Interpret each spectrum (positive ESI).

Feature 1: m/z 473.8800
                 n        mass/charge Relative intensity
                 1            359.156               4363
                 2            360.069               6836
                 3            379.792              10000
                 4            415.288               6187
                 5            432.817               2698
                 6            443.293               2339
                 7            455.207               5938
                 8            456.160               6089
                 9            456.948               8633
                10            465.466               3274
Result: Likely inorganic or metal-containing ion. A better scan would help confirm this. Elutes at 355 s.

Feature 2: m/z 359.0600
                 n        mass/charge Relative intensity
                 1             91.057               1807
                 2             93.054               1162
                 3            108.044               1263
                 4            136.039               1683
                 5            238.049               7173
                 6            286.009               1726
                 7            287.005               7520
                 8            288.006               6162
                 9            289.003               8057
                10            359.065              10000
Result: By mass alone: 108.044 C6H6NO+, 93.054 C3H9O3+. Formula: undetermined. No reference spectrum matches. Elutes at 439 s.

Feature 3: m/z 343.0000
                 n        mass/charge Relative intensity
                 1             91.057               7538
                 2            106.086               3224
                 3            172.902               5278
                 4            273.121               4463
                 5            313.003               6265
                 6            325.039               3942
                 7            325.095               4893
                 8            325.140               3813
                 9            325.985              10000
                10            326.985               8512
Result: By mass alone: 106.086 C4H12NO2+. Formula: undetermined. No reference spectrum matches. Elutes at 451 s.

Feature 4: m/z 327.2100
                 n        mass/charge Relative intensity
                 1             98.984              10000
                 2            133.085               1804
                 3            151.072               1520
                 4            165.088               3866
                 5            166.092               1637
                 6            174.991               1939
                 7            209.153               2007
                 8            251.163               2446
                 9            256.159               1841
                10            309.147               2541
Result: Formula: undetermined. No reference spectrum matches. Elutes at 455 s.

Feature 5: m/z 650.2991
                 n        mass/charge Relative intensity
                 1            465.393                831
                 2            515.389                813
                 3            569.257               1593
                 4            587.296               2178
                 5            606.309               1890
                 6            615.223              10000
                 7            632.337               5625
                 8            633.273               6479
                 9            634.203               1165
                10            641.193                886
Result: Precursor loses NH3 to 633.273, CO2 to 606.309. Formula: undetermined. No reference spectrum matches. Elutes at 528 s.

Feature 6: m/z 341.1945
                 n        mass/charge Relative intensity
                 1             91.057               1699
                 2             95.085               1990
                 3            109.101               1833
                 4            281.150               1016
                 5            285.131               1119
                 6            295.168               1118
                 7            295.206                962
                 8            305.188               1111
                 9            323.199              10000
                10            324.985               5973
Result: By mass alone: 109.101 C8H13+, 95.085 C7H11+. Formula: undetermined. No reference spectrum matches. Elutes at 713 s.

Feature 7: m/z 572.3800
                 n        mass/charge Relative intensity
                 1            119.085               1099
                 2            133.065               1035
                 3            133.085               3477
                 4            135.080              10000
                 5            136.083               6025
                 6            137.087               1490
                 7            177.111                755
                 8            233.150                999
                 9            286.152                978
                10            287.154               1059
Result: By mass alone: 135.080 C9H11O+, 133.085 C6H13O3+, 119.085 C9H11+. Formula: undetermined. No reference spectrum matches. Elutes at 763 s.

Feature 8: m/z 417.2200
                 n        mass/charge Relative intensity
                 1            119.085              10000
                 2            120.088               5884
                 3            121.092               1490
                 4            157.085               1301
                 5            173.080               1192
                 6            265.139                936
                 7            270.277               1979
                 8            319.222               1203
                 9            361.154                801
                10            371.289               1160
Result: By mass alone: 157.085 C8H13O3+, 119.085 C9H11+. Formula: undetermined. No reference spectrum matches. Elutes at 899 s.

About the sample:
Sample origin: Homo sapiens
Mass spectrometer: LTQ Orbitrap Velos
Preparation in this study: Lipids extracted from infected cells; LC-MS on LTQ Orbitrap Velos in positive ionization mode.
This injection: method: lipidomics, positive ionization, LTQ Orbitrap Velos; material: cells; strain: 2B4; dose: MOI 5; time: 24 h post-infection; treatment: icSARS-CoV infection
Data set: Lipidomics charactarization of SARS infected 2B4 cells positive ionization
